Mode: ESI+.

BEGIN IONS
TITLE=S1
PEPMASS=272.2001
145.052 3
159.069 57
160.071 6
172.075 16 C11H10NO+ (loss of C7H16)
173.083 6
184.080 3
185.084 3
186.091 4 C12H12NO+ (loss of C6H14)
270.188 3
272.202 100 precursor
END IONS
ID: Tentatively 2-Nonylquinolin-4(1h)-One, CCCCCCCCCc1cc(=O)c2ccccc2[nH]1 (C18H25NO, [M+H]+). Class: Quinolines and derivatives. tR 30.0 min.
Structure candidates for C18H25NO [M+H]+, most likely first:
- 2-Nonylquinolin-4(1h)-One, CCCCCCCCCc1cc(=O)c2ccccc2[nH]1, p=0.63
- 3-methyl-2-octyl-1H-quinolin-4-one, CCCCCCCCc1[nH]c2ccccc2c(=O)c1C, p=0.04
- none of these, p=0.33

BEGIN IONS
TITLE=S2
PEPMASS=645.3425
171.146 6
315.105 24
316.108 7
353.228 42
354.232 19
475.210 9
499.291 28
503.243 21 C22H40NaO11+ (loss of C8H14O2)
504.256 8
645.348 100 precursor
END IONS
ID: Ion formula probably C30H54NaO13+. A better scan would help confirm this. tR 30.3 min.

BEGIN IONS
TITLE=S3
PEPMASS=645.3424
315.106 42
316.112 6
329.148 12
353.228 93
354.235 16
475.212 24 C20H36NaO11+ (loss of C10H18O2)
476.217 7
499.288 33 C24H44NaO9+ (loss of C6H10O4)
500.295 9
645.347 100 precursor
END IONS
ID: Ion C30H54NaO13+, likely [M+Na]+ of C30H54O13; structure open. tR 30.4 min.
Structure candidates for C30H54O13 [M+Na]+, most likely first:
- CCCCCCCC(CC(=O)O)OC(=O)CC(CCCCC)OC1OC(C)C(O)C(O)C1OC1OC(C)C(O)C(O)C1O, p=0.39
- CCCCCCCC(CC(=O)OC(CCCCC)CC(=O)O)OC1OC(C)C(O)C(O)C1OC1OC(C)C(O)C(O)C1O, p=0.05
- none of these, p=0.56

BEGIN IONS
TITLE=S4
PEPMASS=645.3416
183.098 6 C8H16NaO3+
315.107 24
316.105 6
353.228 59
354.233 20
475.216 31
476.217 13
499.285 16 C24H44NaO9+ (loss of C6H10O4)
500.292 9
645.347 100 precursor
END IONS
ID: Ion C30H54NaO13+, likely [M+Na]+ of C30H54O13; structure open. tR 30.5 min.
Structure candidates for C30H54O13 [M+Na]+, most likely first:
- CCCCCCCC(CC(=O)O)OC(=O)CC(CCCCC)OC1OC(C)C(O)C(O)C1OC1OC(C)C(O)C(O)C1O, p=0.39
- CCCCCCCC(CC(=O)OC(CCCCC)CC(=O)O)OC1OC(C)C(O)C(O)C1OC1OC(C)C(O)C(O)C1O, p=0.05
- none of these, p=0.56

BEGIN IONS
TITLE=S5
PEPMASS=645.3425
184.110 7
315.105 33
333.114 10
353.228 50
354.239 10
475.212 28 C20H36NaO11+ (loss of C10H18O2)
476.225 14
477.225 6
499.285 32 C24H44NaO9+ (loss of C6H10O4)
645.346 100 precursor
END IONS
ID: Ion C30H54NaO13+, likely [M+Na]+ of C30H54O13; structure open. A better scan would help confirm this. tR 30.5 min.
Structure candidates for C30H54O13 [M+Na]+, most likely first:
- CCCCCCCC(CC(=O)O)OC(=O)CC(CCCCC)OC1OC(C)C(O)C(O)C1OC1OC(C)C(O)C(O)C1O, p=0.28
- CCCCCCCC(CC(=O)OC(CCCCC)CC(=O)O)OC1OC(C)C(O)C(O)C1OC1OC(C)C(O)C(O)C1O, p=0.03
- none of these, p=0.69

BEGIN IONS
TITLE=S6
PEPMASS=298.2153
156.081 7 C11H10N+ (loss of C9H18O)
159.068 100
160.071 19
172.077 57 C11H10NO+ (loss of C9H18)
173.085 19
184.075 13 C12H10NO+ (loss of C8H18)
198.088 14
200.110 7
296.200 7
298.217 92 precursor
END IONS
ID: Tentatively CCCCCCCCC=CCc1cc(=O)c2ccccc2[nH]1 or a related isomer (C20H27NO, [M+H]+). tR 31.3 min.
Structure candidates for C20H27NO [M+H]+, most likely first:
- CCCCCCCCC=CCc1cc(=O)c2ccccc2[nH]1, p=0.51
- 2-[(E)-dec-1-enyl]-1-methylquinolin-4-one, CCCCCCCCC=Cc1cc(=O)c2ccccc2n1C, p=0.06
- 2-octyl-1-prop-1-enylquinolin-4-one, CC=Cn1c(CCCCCCCC)cc(=O)c2ccccc21, p=0.04
- none of these, p=0.39

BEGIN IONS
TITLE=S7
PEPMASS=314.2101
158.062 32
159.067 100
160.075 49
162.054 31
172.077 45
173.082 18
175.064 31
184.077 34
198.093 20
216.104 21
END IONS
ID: Ranked ion formulas (unconfirmed): C15H28N3O4+ 0.32. tR 31.3 min.

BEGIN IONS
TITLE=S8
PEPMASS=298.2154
111.082 7 C7H11O+ (loss of C13H17N)
159.070 100
160.072 22
172.076 63 C11H10NO+ (loss of C9H18)
173.083 29
185.077 7
186.092 12 C12H12NO+ (loss of C8H16)
187.096 7
200.110 9
298.217 86 precursor
END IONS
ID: Tentatively CCCCCCCCC=CCc1cc(=O)c2ccccc2[nH]1 or a related isomer (C20H27NO, [M+H]+). Class: Quinolines and derivatives. tR 31.3 min.
Structure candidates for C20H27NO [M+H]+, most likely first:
- CCCCCCCCC=CCc1cc(=O)c2ccccc2[nH]1, p=0.51
- 2-[(E)-dec-1-enyl]-1-methylquinolin-4-one, CCCCCCCCC=Cc1cc(=O)c2ccccc2n1C, p=0.06
- 2-octyl-1-prop-1-enylquinolin-4-one, CC=Cn1c(CCCCCCCC)cc(=O)c2ccccc21, p=0.04
- none of these, p=0.39

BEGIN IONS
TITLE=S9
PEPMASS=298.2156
159.067 91
160.073 12
172.076 98 C11H10NO+ (loss of C9H18)
173.084 33
174.090 9
185.082 6
186.093 8 C12H12NO+ (loss of C8H16)
198.091 10 C13H12NO+ (loss of C7H16)
256.265 6
298.217 100 precursor
END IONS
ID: Tentatively CCCCCCCCC=CCc1cc(=O)c2ccccc2[nH]1 or a related isomer (C20H27NO, [M+H]+). tR 31.3 min.
Structure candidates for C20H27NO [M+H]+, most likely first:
- CCCCCCCCC=CCc1cc(=O)c2ccccc2[nH]1, p=0.52
- 2-[(E)-dec-1-enyl]-1-methylquinolin-4-one, CCCCCCCCC=Cc1cc(=O)c2ccccc2n1C, p=0.06
- 2-octyl-1-prop-1-enylquinolin-4-one, CC=Cn1c(CCCCCCCC)cc(=O)c2ccccc21, p=0.04
- none of these, p=0.38

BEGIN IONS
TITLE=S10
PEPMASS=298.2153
158.061 7 C10H8NO+ (loss of C10H20)
159.068 82
160.073 11
172.076 73 C11H10NO+ (loss of C9H18)
173.082 18
184.073 7
186.091 15 C12H12NO+ (loss of C8H16)
198.092 6 C13H12NO+ (loss of C7H16)
201.113 5
298.217 100 precursor
END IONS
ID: Tentatively CCCCCCCCC=CCc1cc(=O)c2ccccc2[nH]1 or a related isomer (C20H27NO, [M+H]+). tR 31.4 min.
Structure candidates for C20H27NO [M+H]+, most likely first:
- CCCCCCCCC=CCc1cc(=O)c2ccccc2[nH]1, p=0.52
- 2-[(E)-dec-1-enyl]-1-methylquinolin-4-one, CCCCCCCCC=Cc1cc(=O)c2ccccc2n1C, p=0.06
- 2-octyl-1-prop-1-enylquinolin-4-one, CC=Cn1c(CCCCCCCC)cc(=O)c2ccccc21, p=0.04
- none of these, p=0.38

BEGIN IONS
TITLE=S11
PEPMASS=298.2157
158.059 6 C10H8NO+ (loss of C10H20)
159.068 100
160.074 18
172.076 79 C11H10NO+ (loss of C9H18)
173.083 33
174.089 5
184.076 5 C12H10NO+ (loss of C8H18)
186.092 15 C12H12NO+ (loss of C8H16)
198.092 6 C13H12NO+ (loss of C7H16)
298.217 96 precursor
END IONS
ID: Tentatively CCCCCCCCC=CCc1cc(=O)c2ccccc2[nH]1 or a related isomer (C20H27NO, [M+H]+). tR 31.4 min.
Structure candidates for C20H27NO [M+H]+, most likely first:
- CCCCCCCCC=CCc1cc(=O)c2ccccc2[nH]1, p=0.52
- 2-[(E)-dec-1-enyl]-1-methylquinolin-4-one, CCCCCCCCC=Cc1cc(=O)c2ccccc2n1C, p=0.06
- 2-octyl-1-prop-1-enylquinolin-4-one, CC=Cn1c(CCCCCCCC)cc(=O)c2ccccc21, p=0.04
- none of these, p=0.38

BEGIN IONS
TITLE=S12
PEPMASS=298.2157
159.068 80
160.074 18
172.076 85 C11H10NO+ (loss of C9H18)
173.082 24
184.078 8
186.093 9 C12H12NO+ (loss of C8H16)
198.091 7 C13H12NO+ (loss of C7H16)
199.097 7
200.110 4
298.217 100 precursor
END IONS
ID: Tentatively CCCCCCCCC=CCc1cc(=O)c2ccccc2[nH]1 or a related isomer (C20H27NO, [M+H]+). tR 31.4 min.
Structure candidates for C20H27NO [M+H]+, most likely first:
- CCCCCCCCC=CCc1cc(=O)c2ccccc2[nH]1, p=0.52
- 2-[(E)-dec-1-enyl]-1-methylquinolin-4-one, CCCCCCCCC=Cc1cc(=O)c2ccccc2n1C, p=0.06
- 2-octyl-1-prop-1-enylquinolin-4-one, CC=Cn1c(CCCCCCCC)cc(=O)c2ccccc21, p=0.04
- none of these, p=0.38

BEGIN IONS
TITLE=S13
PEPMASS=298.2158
159.069 95
160.073 16
172.076 65 C11H10NO+ (loss of C9H18)
173.083 26
174.086 7
186.090 14 C12H12NO+ (loss of C8H16)
198.090 7 C13H12NO+ (loss of C7H16)
200.105 9
214.124 8 C14H16NO+ (loss of C6H12)
298.218 100 precursor
END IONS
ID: Tentatively CCCCCCCCC=CCc1cc(=O)c2ccccc2[nH]1 or a related isomer (C20H27NO, [M+H]+). Class: Quinolines and derivatives. tR 31.4 min.
Structure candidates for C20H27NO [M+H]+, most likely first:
- CCCCCCCCC=CCc1cc(=O)c2ccccc2[nH]1, p=0.52
- 2-[(E)-dec-1-enyl]-1-methylquinolin-4-one, CCCCCCCCC=Cc1cc(=O)c2ccccc2n1C, p=0.06
- 2-octyl-1-prop-1-enylquinolin-4-one, CC=Cn1c(CCCCCCCC)cc(=O)c2ccccc21, p=0.04
- none of these, p=0.38

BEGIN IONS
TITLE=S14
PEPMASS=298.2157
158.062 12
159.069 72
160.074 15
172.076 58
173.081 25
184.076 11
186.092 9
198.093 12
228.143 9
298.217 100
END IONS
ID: Not annotated. tR 31.5 min.

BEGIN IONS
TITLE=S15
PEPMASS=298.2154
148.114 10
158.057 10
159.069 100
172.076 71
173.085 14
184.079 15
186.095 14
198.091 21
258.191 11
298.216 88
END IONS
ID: Ranked ion formulas (unconfirmed): C20H28NO+ 0.34. tR 31.8 min.

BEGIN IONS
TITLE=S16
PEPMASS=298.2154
117.964 12
159.069 77
160.077 16 C10H10NO+ (loss of C10H18)
172.077 50 C11H10NO+ (loss of C9H18)
173.084 26
185.085 7
186.092 8 C12H12NO+ (loss of C8H16)
198.093 7 C13H12NO+ (loss of C7H16)
214.123 10 C14H16NO+ (loss of C6H12)
298.217 100 precursor
END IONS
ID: Tentatively CCCCCCCCC=CCc1cc(=O)c2ccccc2[nH]1 or a related isomer (C20H27NO, [M+H]+). tR 31.8 min.
Structure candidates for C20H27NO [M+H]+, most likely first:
- CCCCCCCCC=CCc1cc(=O)c2ccccc2[nH]1, p=0.51
- 2-[(E)-dec-1-enyl]-1-methylquinolin-4-one, CCCCCCCCC=Cc1cc(=O)c2ccccc2n1C, p=0.06
- 2-octyl-1-prop-1-enylquinolin-4-one, CC=Cn1c(CCCCCCCC)cc(=O)c2ccccc21, p=0.04
- none of these, p=0.39

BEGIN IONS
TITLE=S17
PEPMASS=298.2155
159.069 99
160.074 30
172.075 100 C11H10NO+ (loss of C9H18)
173.082 40
174.087 11
185.083 9
186.094 9
199.097 9
212.107 9 C14H14NO+ (loss of C6H14)
298.217 100 precursor
END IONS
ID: Tentatively CCCCCCCCC=CCc1cc(=O)c2ccccc2[nH]1 or a related isomer (C20H27NO, [M+H]+). tR 31.9 min.
Structure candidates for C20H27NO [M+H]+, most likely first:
- CCCCCCCCC=CCc1cc(=O)c2ccccc2[nH]1, p=0.51
- 2-[(E)-dec-1-enyl]-1-methylquinolin-4-one, CCCCCCCCC=Cc1cc(=O)c2ccccc2n1C, p=0.06
- 2-octyl-1-prop-1-enylquinolin-4-one, CC=Cn1c(CCCCCCCC)cc(=O)c2ccccc21, p=0.04
- none of these, p=0.39

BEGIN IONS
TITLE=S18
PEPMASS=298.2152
158.061 11 C10H8NO+ (loss of C10H20)
159.069 65
160.073 12
172.077 66 C11H10NO+ (loss of C9H18)
173.083 30
185.083 10
186.093 10 C12H12NO+ (loss of C8H16)
198.093 15 C13H12NO+ (loss of C7H16)
199.098 7
298.217 100 precursor
END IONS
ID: Tentatively CCCCCCCCC=CCc1cc(=O)c2ccccc2[nH]1 or a related isomer (C20H27NO, [M+H]+). tR 31.9 min.
Structure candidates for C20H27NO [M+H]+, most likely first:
- CCCCCCCCC=CCc1cc(=O)c2ccccc2[nH]1, p=0.52
- 2-[(E)-dec-1-enyl]-1-methylquinolin-4-one, CCCCCCCCC=Cc1cc(=O)c2ccccc2n1C, p=0.06
- 2-octyl-1-prop-1-enylquinolin-4-one, CC=Cn1c(CCCCCCCC)cc(=O)c2ccccc21, p=0.04
- none of these, p=0.38

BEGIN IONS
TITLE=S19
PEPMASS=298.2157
158.060 7 C10H8NO+ (loss of C10H20)
159.068 79
160.073 7
172.076 66 C11H10NO+ (loss of C9H18)
173.083 20
184.076 5 C12H10NO+ (loss of C8H18)
186.090 7 C12H12NO+ (loss of C8H16)
198.092 6 C13H12NO+ (loss of C7H16)
200.107 6 C13H14NO+ (loss of C7H14)
298.218 100 precursor
END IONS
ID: Tentatively CCCCCCCCC=CCc1cc(=O)c2ccccc2[nH]1 or a related isomer (C20H27NO, [M+H]+). Class: Quinolines and derivatives. tR 31.9 min.
Structure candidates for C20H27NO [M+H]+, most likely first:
- CCCCCCCCC=CCc1cc(=O)c2ccccc2[nH]1, p=0.52
- 2-[(E)-dec-1-enyl]-1-methylquinolin-4-one, CCCCCCCCC=Cc1cc(=O)c2ccccc2n1C, p=0.06
- 2-octyl-1-prop-1-enylquinolin-4-one, CC=Cn1c(CCCCCCCC)cc(=O)c2ccccc21, p=0.04
- none of these, p=0.38

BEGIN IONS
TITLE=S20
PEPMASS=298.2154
145.053 7
159.068 69
160.073 13
172.076 65 C11H10NO+ (loss of C9H18)
173.084 19
184.078 5 C12H10NO+ (loss of C8H18)
186.095 9
210.092 5
296.196 5
298.218 100 precursor
END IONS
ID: Tentatively CCCCCCCCC=CCc1cc(=O)c2ccccc2[nH]1 or a related isomer (C20H27NO, [M+H]+). tR 31.9 min.
Structure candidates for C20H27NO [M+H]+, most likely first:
- CCCCCCCCC=CCc1cc(=O)c2ccccc2[nH]1, p=0.52
- 2-[(E)-dec-1-enyl]-1-methylquinolin-4-one, CCCCCCCCC=Cc1cc(=O)c2ccccc2n1C, p=0.06
- 2-octyl-1-prop-1-enylquinolin-4-one, CC=Cn1c(CCCCCCCC)cc(=O)c2ccccc21, p=0.04
- none of these, p=0.38

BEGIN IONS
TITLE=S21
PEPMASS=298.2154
159.067 72
160.074 26 C10H10NO+ (loss of C10H18)
172.076 97 C11H10NO+ (loss of C9H18)
173.083 27
184.077 9 C12H10NO+ (loss of C8H18)
186.092 11 C12H12NO+ (loss of C8H16)
199.097 13
200.106 9 C13H14NO+ (loss of C7H14)
210.095 12
298.217 100 precursor
END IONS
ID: Tentatively CCCCCCCCC=CCc1cc(=O)c2ccccc2[nH]1 or a related isomer (C20H27NO, [M+H]+). tR 32.0 min.
Structure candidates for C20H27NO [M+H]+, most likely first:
- CCCCCCCCC=CCc1cc(=O)c2ccccc2[nH]1, p=0.51
- 2-[(E)-dec-1-enyl]-1-methylquinolin-4-one, CCCCCCCCC=Cc1cc(=O)c2ccccc2n1C, p=0.06
- 2-octyl-1-prop-1-enylquinolin-4-one, CC=Cn1c(CCCCCCCC)cc(=O)c2ccccc21, p=0.04
- none of these, p=0.39

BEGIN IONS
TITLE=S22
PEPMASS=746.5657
109.104 10
138.050 11
158.962 12
184.073 14 C5H15NO4P+
308.300 12
310.303 11
339.290 11 C21H39O3+
605.550 100 C39H73O4+ (loss of C2H8NO4P)
606.553 34
607.557 11
END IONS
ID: The ion is C41H81NO8P+. A better scan would help confirm this. tR 32.0 min.

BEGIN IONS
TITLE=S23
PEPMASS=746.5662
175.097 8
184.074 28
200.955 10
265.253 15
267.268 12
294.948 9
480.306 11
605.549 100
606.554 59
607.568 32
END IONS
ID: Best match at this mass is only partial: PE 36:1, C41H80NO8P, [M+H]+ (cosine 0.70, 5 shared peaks). tR 32.4 min.

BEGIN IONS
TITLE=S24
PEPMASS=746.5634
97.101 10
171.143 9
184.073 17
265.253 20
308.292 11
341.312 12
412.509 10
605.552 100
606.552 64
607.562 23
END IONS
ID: Small ions: 97.101 C7H13+. tR 32.7 min.

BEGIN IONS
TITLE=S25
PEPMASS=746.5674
111.116 8 C8H15+
204.088 8 C8H14NO5+
242.940 7
265.258 13
308.294 17 C20H38NO+
310.315 13
339.290 9 C21H39O3+
605.551 100 C39H73O4+ (loss of C2H8NO4P)
606.554 59 C35H77NO4P+ (loss of C6H4O4)
607.562 12
END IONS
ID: Lipid PE 36:1 (C41H80NO8P, [M+H]+); chains and positions are not fixed. A better scan would help confirm this. tR 33.0 min.

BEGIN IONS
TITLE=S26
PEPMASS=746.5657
158.969 8 CH4O7P+
184.076 32 C12H10NO+
265.258 21
270.977 10
308.299 19
321.283 11
482.331 12
605.552 100 C39H73O4+ (loss of C2H8NO4P)
606.557 72 C35H77NO4P+ (loss of C6H4O4)
607.563 16
END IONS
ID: The ion is C41H81NO8P+. A better scan would help confirm this. tR 33.0 min.

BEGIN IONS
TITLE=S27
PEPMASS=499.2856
158.965 20
169.044 13
183.100 30
211.133 38 C12H19O3+
329.157 44
330.160 13
353.231 100
354.234 19
357.190 19
499.288 53 precursor
END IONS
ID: Tentatively CCCCCCCC(CC(=O)O)OC(=O)CC(CCCCC)OC1OC(C)C(O)C(O)C1O or a related isomer (C24H44O9, [M+Na]+). A better scan would help confirm this. tR 33.1 min.
Structure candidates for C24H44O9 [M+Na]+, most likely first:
- CCCCCCCC(CC(=O)O)OC(=O)CC(CCCCC)OC1OC(C)C(O)C(O)C1O, p=0.13
- CCCCCCCC(CC(=O)OC(CCCCC)CC(=O)O)OC1OC(C)C(O)C(O)C1O (in silico), p=0.04
- none of these, p=0.83

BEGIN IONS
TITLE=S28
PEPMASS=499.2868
158.966 17
169.049 17
183.100 50
211.132 23
329.157 31
330.160 14
353.230 100 C18H34NaO5+ (loss of C6H10O4)
354.232 14
357.191 36
499.289 55 precursor
END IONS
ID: Tentatively CCCCCCCC(CC(=O)O)OC(=O)CC(CCCCC)OC1OC(C)C(O)C(O)C1O or a related isomer (C24H44O9, [M+Na]+). tR 33.1 min.
Structure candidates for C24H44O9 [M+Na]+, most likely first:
- CCCCCCCC(CC(=O)O)OC(=O)CC(CCCCC)OC1OC(C)C(O)C(O)C1O, p=0.14
- CCCCCCCC(CC(=O)OC(CCCCC)CC(=O)O)OC1OC(C)C(O)C(O)C1O (in silico), p=0.05
- none of these, p=0.81

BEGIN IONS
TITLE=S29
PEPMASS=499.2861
158.962 23
183.099 51 C8H16NaO3+
187.059 23
211.131 53
329.158 65
353.230 100 C18H34NaO5+ (loss of C6H10O4)
354.235 22
357.191 41
459.248 14
499.289 88 precursor
END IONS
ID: Tentatively CCCCCCCC(CC(=O)O)OC(=O)CC(CCCCC)OC1OC(C)C(O)C(O)C1O or a related isomer (C24H44O9, [M+Na]+). tR 33.2 min.
Structure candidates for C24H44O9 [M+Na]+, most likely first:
- CCCCCCCC(CC(=O)O)OC(=O)CC(CCCCC)OC1OC(C)C(O)C(O)C1O, p=0.14
- CCCCCCCC(CC(=O)OC(CCCCC)CC(=O)O)OC1OC(C)C(O)C(O)C1O (in silico), p=0.05
- none of these, p=0.81

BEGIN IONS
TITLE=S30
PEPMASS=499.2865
158.964 24
169.047 16 C6H10NaO4+
183.099 47 C8H16NaO3+
187.056 13
211.131 38 C10H20NaO3+
329.157 62
353.230 100 C18H34NaO5+ (loss of C6H10O4)
354.233 26
357.189 39
499.288 98 precursor
END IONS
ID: Tentatively CCCCCCCC(CC(=O)O)OC(=O)CC(CCCCC)OC1OC(C)C(O)C(O)C1O or a related isomer (C24H44O9, [M+Na]+). Class: Fatty Acyls. tR 33.2 min.
Structure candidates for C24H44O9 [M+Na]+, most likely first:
- CCCCCCCC(CC(=O)O)OC(=O)CC(CCCCC)OC1OC(C)C(O)C(O)C1O, p=0.14
- CCCCCCCC(CC(=O)OC(CCCCC)CC(=O)O)OC1OC(C)C(O)C(O)C1O (in silico), p=0.05
- none of these, p=0.81

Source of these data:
Organism or sample type: Pseudomonas aeruginosa
Acquired on: maXis
Preparation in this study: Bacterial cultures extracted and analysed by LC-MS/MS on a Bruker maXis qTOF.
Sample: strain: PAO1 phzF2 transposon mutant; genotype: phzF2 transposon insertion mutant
Study: Paeruginosa PAO1 - PhzF2 metabolomics
Accession: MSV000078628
